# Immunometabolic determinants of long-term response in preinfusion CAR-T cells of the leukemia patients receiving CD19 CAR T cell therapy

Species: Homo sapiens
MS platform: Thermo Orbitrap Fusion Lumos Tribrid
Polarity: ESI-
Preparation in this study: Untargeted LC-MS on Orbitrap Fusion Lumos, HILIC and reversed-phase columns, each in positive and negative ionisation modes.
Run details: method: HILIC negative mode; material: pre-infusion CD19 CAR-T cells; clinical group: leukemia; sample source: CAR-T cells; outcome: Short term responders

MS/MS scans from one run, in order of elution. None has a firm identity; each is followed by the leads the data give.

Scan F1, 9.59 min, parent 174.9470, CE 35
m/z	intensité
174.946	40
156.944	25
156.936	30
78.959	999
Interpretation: Likely inorganic or metal-containing ion.

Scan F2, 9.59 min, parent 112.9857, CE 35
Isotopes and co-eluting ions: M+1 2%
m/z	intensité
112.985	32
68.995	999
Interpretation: Tentatively Trifluoroacetic acid, O=C(O)C(F)(F)F (C2HF3O2, [M-H]-). Class: Carboxylic acids and derivatives. A better scan would help confirm this.
Ranked candidates for C2HF3O2 [M-H]-: Trifluoroacetic acid, O=C(O)C(F)(F)F, p=55% | 2,2-difluoro-2-hydroxyacetyl fluoride, O=C(F)C(O)(F)F, p=7% | 3,3,4-trifluorodioxetane, FC1OOC1(F)F, p=3% | something else, p=35%

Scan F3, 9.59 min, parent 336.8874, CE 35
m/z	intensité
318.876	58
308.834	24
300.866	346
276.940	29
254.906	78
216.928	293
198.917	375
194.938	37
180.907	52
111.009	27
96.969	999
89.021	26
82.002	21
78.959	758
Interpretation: Likely inorganic or metal-containing ion.

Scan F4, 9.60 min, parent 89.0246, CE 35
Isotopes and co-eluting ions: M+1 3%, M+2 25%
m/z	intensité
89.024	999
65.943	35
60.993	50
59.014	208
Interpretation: Ion C3H5O3-, likely [M-H]- of C3H6O3; structure open.
Ranked candidates for C3H6O3 [M-H]-: 3-hydroxypropionic acid, O=C(O)CCO, p=14% | oxetane-2,2-diol, OC1(O)CCO1, p=8% | Methoxyacetic acid, COCC(=O)O, p=5% | 2-methyloxirane-2,3-diol, CC1(O)OC1O, p=5% | 2-(hydroxymethyl)oxiran-2-ol, OCC1(O)CO1, p=5% | something else, p=63%

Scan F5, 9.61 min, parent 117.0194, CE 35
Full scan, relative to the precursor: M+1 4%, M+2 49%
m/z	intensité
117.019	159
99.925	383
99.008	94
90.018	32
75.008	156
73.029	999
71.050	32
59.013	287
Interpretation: Tentatively Succinic acid, O=C(O)CCC(=O)O (C4H6O4, [M-H]-).
Ranked candidates for C4H6O4 [M-H]-: Succinic acid, O=C(O)CCC(=O)O, p=63% | something else, p=37%

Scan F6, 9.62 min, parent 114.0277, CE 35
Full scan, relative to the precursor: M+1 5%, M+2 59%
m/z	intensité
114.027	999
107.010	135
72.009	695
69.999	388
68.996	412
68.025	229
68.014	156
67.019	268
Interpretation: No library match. No formula scored well.

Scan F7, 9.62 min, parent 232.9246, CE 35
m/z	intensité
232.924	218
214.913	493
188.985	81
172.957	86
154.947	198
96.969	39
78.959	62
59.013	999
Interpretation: Likely inorganic or metal-containing ion. The spectrum may be mixed.

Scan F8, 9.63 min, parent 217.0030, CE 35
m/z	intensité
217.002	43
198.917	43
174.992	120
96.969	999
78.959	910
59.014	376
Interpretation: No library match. No formula scored well. Low-mass fragments fit 59.014 C2H3O2-. The spectrum may be mixed.
